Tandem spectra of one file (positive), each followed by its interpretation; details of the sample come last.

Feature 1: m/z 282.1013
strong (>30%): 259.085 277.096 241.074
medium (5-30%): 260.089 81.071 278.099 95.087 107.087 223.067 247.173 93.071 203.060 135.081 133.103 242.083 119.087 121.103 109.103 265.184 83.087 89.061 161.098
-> Reads as metal adduct ion. (p = 0.75). Elutes at 191 s.

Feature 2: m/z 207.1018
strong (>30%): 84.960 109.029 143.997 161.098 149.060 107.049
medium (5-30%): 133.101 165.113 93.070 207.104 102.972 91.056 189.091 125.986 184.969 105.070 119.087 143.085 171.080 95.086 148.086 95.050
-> Composition C12H15O3+; not identified further. Elutes at 192 s.

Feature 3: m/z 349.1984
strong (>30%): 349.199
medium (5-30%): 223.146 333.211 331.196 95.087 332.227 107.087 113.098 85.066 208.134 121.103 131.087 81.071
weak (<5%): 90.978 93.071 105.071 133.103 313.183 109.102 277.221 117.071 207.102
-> Fragments with one fitting formula: 109.102 C8H13+, 81.071 C6H9+. Formula: undetermined. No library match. Elutes at 193 s.

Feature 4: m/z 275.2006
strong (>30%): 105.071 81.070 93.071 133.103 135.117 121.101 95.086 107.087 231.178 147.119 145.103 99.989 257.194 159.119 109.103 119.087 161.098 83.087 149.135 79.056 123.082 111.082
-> Fragments with one fitting formula: 95.086 C7H11+, 81.070 C6H9+. Formula: undetermined. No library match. Elutes at 195 s.

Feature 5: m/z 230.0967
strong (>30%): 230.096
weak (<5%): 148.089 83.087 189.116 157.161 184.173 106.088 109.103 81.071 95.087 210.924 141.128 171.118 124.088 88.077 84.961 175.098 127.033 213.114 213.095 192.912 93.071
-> Fragments with one fitting formula: 141.128 C9H17O+, 95.087 C7H11+, 93.071 C7H9+. Formula: undetermined. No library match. Elutes at 196 s.

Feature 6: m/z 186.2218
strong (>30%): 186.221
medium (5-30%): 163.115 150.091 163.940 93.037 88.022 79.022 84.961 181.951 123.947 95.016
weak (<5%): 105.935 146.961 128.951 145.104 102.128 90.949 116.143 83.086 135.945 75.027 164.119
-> Ion formula probably C12H28N+. Elutes at 199 s.

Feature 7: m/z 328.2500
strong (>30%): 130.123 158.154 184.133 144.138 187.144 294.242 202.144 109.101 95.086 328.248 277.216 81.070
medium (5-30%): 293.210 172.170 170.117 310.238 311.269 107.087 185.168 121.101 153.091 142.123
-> Ion formula probably C18H34NO4+. This scan alone may not settle the call. (p = 0.84). Elutes at 200 s.
Peak assignments: m/z 81.070 C6H9+; m/z 95.086 C7H11+; m/z 109.101 C8H13+; m/z 130.123 C7H16NO+ (loss of C11H18O3); m/z 142.123 C8H16NO+ (loss of C10H18O3); m/z 144.138 C8H18NO+ (loss of C10H16O3); m/z 153.091 C9H13O2+ (loss of C9H21NO2); m/z 158.154 C9H20NO+ (loss of C9H14O3); m/z 170.117 C9H16NO2+ (loss of C9H18O2); m/z 172.170 C10H22NO+ (loss of C8H12O3); m/z 184.133 C10H18NO2+ (loss of C8H16O2); m/z 202.144 C10H20NO3+ (loss of C8H14O); m/z 293.210 C18H29O3+ (loss of H2O + NH3); m/z 310.238 C18H32NO3+ (loss of H2O); m/z 328.248 precursor

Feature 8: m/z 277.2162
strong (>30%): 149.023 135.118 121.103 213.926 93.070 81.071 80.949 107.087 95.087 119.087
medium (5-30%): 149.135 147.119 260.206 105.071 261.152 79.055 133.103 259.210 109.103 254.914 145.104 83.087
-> Fragments with one fitting formula: 93.070 C7H9+, 79.055 C6H7+. Formula: undetermined. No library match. Elutes at 201 s.

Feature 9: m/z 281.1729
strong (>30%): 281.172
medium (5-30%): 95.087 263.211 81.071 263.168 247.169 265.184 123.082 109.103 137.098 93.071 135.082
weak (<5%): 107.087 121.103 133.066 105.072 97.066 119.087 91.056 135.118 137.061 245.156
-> Fragments with one fitting formula: 81.071 C6H9+. Formula: undetermined. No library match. Elutes at 202 s.

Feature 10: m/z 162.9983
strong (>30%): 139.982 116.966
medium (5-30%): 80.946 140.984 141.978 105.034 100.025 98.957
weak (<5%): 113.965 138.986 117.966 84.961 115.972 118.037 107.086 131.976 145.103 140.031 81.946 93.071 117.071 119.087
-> Reads as inorganic or metal-containing ion. (p = 0.80). Elutes at 202 s.

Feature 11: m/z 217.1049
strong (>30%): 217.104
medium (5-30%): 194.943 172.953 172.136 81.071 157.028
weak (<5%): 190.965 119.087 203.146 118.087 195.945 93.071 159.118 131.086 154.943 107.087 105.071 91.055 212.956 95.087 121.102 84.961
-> Reads as inorganic or metal-containing ion. This scan alone may not settle the call. (p = 0.76). Elutes at 203 s.

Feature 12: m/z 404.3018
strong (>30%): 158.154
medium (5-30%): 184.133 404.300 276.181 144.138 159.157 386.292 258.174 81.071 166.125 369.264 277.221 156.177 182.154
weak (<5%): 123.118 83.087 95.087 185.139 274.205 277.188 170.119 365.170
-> Ion formula probably C21H42NO6+. This scan alone may not settle the call. (p = 0.59). Elutes at 203 s.
Peak assignments: m/z 144.138 C8H18NO+; m/z 158.154 C9H20NO+; m/z 182.154 C11H20NO+; m/z 184.133 C10H18NO2+; m/z 276.181 C13H26NO5+ (loss of C8H16O); m/z 369.264 C21H37O5+ (loss of H2O + NH3); m/z 386.292 C21H40NO5+ (loss of H2O); m/z 404.300 precursor

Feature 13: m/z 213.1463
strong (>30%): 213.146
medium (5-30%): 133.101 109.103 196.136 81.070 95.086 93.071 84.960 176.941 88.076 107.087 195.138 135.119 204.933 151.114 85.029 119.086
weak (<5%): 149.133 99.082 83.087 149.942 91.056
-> Formula: undetermined. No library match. Elutes at 205 s.

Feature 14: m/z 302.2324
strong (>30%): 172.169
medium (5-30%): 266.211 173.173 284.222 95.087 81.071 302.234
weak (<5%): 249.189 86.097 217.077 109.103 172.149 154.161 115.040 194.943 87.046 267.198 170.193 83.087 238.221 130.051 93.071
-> Ion formula probably C16H32NO4+. This scan alone may not settle the call. (p = 0.81). Elutes at 205 s.
Peak assignments: m/z 86.097 C5H12N+; m/z 172.169 C10H22NO+ (loss of C6H10O3); m/z 266.211 C16H28NO2+ (loss of 2 H2O); m/z 284.222 C16H30NO3+ (loss of H2O); m/z 302.234 precursor

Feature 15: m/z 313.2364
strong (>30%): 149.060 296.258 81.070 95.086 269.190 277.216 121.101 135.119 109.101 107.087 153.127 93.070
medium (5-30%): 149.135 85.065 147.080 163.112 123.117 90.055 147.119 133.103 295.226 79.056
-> Composition C18H33O4+; not identified further. Elutes at 205 s.

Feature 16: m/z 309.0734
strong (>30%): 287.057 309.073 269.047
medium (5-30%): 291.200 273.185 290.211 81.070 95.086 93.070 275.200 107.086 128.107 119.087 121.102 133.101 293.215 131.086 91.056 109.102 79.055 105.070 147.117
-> Ion formula probably C16H14NaO5+. Elutes at 206 s.

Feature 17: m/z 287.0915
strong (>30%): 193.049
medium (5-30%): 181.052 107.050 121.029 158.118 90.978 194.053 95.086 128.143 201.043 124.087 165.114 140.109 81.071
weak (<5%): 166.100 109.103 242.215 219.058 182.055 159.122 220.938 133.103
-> Formula: undetermined. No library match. Elutes at 207 s.

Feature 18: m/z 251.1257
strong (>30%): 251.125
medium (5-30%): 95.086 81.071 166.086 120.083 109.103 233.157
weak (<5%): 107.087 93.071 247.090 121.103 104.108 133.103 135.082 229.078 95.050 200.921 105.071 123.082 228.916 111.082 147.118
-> Fragments with one fitting formula: 95.086 C7H11+. Formula: undetermined. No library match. Elutes at 207 s.

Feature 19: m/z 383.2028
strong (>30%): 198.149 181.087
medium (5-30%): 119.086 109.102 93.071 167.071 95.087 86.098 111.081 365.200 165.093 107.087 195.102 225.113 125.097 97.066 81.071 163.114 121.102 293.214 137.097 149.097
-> Fragments with one fitting formula: 149.097 C10H13O+, 137.097 C9H13O+, 125.097 C8H13O+, 119.086 C9H11+, 111.081 C7H11O+, 109.102 C8H13+, 107.087 C8H11+, 97.066 C6H9O+, 95.087 C7H11+, 86.098 C5H12N+, 81.071 C6H9+. Possible markers: 86.098 (leucine or isoleucine immonium). Formula: undetermined. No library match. Elutes at 208 s.

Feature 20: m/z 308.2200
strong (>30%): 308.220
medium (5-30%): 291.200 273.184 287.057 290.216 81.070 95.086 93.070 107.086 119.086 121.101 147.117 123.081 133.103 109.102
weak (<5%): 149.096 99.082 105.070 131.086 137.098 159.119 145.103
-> Ion formula probably C18H30NO3+. This spectrum alone may not be enough to confirm it. Elutes at 208 s.

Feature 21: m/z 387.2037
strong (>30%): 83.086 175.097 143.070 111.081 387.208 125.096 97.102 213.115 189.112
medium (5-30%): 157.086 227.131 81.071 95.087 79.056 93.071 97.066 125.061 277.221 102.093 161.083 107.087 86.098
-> Fragments with one fitting formula: 97.102 C7H13+, 86.098 C5H12N+, 83.086 C6H11+. Formula: undetermined. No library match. Elutes at 209 s.

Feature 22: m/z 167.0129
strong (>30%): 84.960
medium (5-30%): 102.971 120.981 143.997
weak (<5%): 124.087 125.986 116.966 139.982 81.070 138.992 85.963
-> Reads as inorganic or metal-containing ion. (p = 0.80). Elutes at 210 s.

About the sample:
Organism listed for the study: Homo sapiens
MS platform: Q Exactive
Preparation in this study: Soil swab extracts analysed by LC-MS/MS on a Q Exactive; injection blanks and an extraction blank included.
Sample metadata: treatment: corpse decomposition; time: 14 days since placement; setting: pine forest; health: post rupture; material: soil beneath corpse left hip
Dataset: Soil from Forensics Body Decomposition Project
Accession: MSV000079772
